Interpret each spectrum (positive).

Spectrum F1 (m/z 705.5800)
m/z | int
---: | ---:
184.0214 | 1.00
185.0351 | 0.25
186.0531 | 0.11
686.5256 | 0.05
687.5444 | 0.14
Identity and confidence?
Best ion formula, uncertain: C40H82O7P+. This scan alone may not settle the call. Much of the strong signal is not assigned to this ion. tR 18.2 min.

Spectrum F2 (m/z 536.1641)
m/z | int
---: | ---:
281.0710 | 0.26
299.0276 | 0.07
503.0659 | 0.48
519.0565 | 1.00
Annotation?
Likely siloxane background ion. This scan alone may not settle the call. tR 18.4 min.

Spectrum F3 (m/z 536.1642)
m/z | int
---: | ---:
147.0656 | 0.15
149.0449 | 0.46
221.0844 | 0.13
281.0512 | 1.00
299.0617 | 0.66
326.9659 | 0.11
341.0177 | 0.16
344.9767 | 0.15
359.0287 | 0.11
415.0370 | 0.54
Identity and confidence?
Low-mass fragments fit 149.0449 C5H9O5+, 147.0656 C6H11O4+. tR 18.5 min.

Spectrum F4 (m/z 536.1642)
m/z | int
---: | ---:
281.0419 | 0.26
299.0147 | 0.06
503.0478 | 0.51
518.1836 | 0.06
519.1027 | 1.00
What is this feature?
Likely siloxane background ion. This scan alone may not settle the call. tR 18.5 min.

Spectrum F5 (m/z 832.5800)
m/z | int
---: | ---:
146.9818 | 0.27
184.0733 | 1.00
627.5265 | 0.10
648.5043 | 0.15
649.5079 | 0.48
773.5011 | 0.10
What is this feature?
Best ion formula, uncertain: C46H84NNaO8P+. Likely class: Glycerophospholipids. tR 18.8 min.
Peak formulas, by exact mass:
- m/z 146.9818 C2H5NaO4P+

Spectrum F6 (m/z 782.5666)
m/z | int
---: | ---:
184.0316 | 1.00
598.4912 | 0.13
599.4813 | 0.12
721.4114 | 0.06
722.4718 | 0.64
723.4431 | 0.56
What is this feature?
Probably PC 36:4, C44H80NO8P, as [M+H]+. tR 18.8 min.

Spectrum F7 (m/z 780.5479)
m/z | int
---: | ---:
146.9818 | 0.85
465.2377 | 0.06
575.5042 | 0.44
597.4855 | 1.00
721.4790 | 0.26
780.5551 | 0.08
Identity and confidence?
C42H80NNaO8P+; most likely C42H80NO8P as [M+Na]+. No structure assigned. Likely class: Glycerophospholipids. tR 18.9 min.
Peak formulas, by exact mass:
- m/z 146.9818 C2H5NaO4P+
- m/z 465.2377 C23H39NaO6P+
- m/z 575.5042 C37H67O4+
- m/z 721.4790 C39H71NaO8P+ (loss of C3H9N)
- m/z 780.5551 precursor

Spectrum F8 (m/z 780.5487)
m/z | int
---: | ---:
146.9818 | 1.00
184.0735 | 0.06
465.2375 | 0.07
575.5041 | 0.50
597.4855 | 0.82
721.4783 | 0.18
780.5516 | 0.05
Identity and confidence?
C42H80NNaO8P+; most likely C42H80NO8P as [M+Na]+. No structure assigned. Likely class: Glycerophospholipids. tR 19.1 min.
Peak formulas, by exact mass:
- m/z 146.9818 C2H5NaO4P+
- m/z 465.2375 C23H39NaO6P+
- m/z 575.5041 C37H67O4+
- m/z 721.4783 C39H71NaO8P+ (loss of C3H9N)
- m/z 780.5516 precursor

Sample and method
Source: Homo sapiens
Instrument: LTQ Velos ETD
This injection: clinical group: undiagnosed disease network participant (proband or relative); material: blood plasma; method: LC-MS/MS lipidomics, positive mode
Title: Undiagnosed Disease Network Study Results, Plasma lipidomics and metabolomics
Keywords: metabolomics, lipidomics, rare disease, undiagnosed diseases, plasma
